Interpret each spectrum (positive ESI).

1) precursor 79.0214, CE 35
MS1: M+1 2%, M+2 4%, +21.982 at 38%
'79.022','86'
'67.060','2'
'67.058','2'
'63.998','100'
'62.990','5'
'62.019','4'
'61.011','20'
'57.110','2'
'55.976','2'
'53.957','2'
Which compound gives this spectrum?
Likely Dimethyl sulfoxide, C[S+](C)[O-] (C2H6OS, [M+H]+). A better scan would help confirm this. (p = 0.84). Retention 642 s.
Candidates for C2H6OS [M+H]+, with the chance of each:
- Dimethyl sulfoxide, C[S+](C)[O-], p=0.84
- something else, p=0.16
Peak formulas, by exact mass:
- 61.011 C2H5S+ loss of H2O
- 62.990 CH3OS+ loss of CH4
- 79.022 C2H7OS+ precursor

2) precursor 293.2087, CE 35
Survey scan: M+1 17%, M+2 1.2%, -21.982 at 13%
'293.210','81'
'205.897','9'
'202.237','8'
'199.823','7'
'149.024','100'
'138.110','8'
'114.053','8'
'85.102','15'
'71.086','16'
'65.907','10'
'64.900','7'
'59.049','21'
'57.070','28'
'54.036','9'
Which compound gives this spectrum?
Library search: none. Formula candidates: C16H30NaO3+ (score 0.25, explains 55%). By mass alone: 85.102 C6H13+, 71.086 C5H11+, 59.049 C3H7O+, 57.070 C4H9+. Retention 641 s.

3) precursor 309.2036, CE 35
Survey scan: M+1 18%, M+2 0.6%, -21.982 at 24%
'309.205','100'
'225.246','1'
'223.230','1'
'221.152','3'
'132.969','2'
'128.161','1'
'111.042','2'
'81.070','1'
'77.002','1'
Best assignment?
C16H30NaO4+; most likely C16H30O4 as [M+Na]+. No structure assigned. (p = 0.75). Retention 638 s.
Candidates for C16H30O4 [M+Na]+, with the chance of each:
- 2,2,4-Trimethyl-1,3-pentadienol diisobutyrate, CC(C)C(=O)OCC(C)(C)C(OC(=O)C(C)C)C(C)C, p=0.48
- ethyl (4Z)-6-ethyl-4-ethylidene-3,6-dihydroxydecanoate, CC=C(CC(O)(CC)CCCC)C(O)CC(=O)OCC, p=0.06
- 2,4,4-trimethylpentane-1,3-diyl bis(2-methylpropanoate), CC(C)C(=O)OCC(C)C(OC(=O)C(C)C)C(C)(C)C, p=0.05
- something else, p=0.41
Peak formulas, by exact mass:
- 81.070 C6H9+
- 111.042 C4H8NaO2+ loss of C12H22O2
- 221.152 C12H22NaO2+ loss of C4H8O2
- 309.205 C16H30NaO4+ precursor

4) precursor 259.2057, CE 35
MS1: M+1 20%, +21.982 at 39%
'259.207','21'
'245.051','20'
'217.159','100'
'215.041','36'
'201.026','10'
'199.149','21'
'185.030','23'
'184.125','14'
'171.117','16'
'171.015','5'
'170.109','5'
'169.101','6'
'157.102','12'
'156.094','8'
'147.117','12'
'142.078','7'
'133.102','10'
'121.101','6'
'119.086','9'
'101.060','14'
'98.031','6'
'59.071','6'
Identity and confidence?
Tentative composition C18H27O+. (p = 0.74). Retention 644 s.
Peak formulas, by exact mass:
- 119.086 C9H11+ loss of C9H16O
- 121.101 C9H13+ loss of C9H14O
- 133.102 C10H13+ loss of C8H14O
- 147.117 C11H15+ loss of C7H12O
- 157.102 C12H13+ loss of C6H14O
- 171.117 C13H15+ loss of C5H12O
- 184.125 C14H16+•
- 199.149 C15H19+ loss of C3H8O
- 217.159 C15H21O+ loss of C3H6
- 259.207 C18H27O+ precursor

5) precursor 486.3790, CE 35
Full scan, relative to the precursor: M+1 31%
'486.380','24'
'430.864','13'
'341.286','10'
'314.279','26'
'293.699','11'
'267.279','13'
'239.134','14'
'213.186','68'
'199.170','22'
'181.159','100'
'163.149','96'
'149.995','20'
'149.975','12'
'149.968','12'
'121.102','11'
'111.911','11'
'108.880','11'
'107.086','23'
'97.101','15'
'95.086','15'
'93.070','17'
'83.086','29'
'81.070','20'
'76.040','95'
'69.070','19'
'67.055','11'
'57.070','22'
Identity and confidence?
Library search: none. Formula candidates: C27H52NO6+ (score 0.76, explains 74%). Under C27H52NO6+: main product ions: 341.286 C24H37O+, 213.186 C13H25O2+, 199.170 C12H23O2+, 181.159 C12H21O+, 163.149 C12H19+, 121.102 C9H13+, 107.086 C8H11+, 97.101 C7H13+, 95.086 C7H11+, 93.070 C7H9+, 83.086 C6H11+, 81.070 C6H9+, 69.070 C5H9+, 67.055 C5H7+, 57.070 C4H9+. Retention 637 s.

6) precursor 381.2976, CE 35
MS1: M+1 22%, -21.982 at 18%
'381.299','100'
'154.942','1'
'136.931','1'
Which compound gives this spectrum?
Composition C21H42NaO4+; not identified further. This ion alone may not settle the call. Retention 643 s.

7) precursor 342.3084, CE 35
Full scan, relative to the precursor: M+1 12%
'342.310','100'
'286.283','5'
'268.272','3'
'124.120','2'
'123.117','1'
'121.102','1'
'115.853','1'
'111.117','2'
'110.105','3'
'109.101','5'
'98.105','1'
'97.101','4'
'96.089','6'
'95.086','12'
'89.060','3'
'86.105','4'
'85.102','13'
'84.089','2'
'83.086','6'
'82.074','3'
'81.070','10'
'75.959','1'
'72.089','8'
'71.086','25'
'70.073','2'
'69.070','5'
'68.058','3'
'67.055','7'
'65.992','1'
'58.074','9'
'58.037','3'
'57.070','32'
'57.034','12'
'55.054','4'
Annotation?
Composition C21H41O3+; not identified further. What was isolated is the M+1 isotope of that ion. (p = 0.91). Retention 645 s.

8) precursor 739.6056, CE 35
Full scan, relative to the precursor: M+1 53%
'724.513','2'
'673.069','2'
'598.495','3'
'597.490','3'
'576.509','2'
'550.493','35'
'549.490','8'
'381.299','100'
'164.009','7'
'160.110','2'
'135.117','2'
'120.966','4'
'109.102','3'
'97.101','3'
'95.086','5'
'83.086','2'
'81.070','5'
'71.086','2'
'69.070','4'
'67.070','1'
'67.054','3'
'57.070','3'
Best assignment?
Tentatively the lipid MG 18:0 (C21H42O4, [2M+Na]+). This ion alone may not settle the call. (p = 0.65). Retention 647 s.
Peak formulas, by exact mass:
- 69.070 C5H9+
- 81.070 C6H9+
- 95.086 C7H11+
- 381.299 C21H42NaO4+

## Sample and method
Organism or sample type: Vibrio cholerae
MS platform: Thermo Fusion Orbitrap
Material: bacterial cells
Strain: N16961 background
Method: rp pos
This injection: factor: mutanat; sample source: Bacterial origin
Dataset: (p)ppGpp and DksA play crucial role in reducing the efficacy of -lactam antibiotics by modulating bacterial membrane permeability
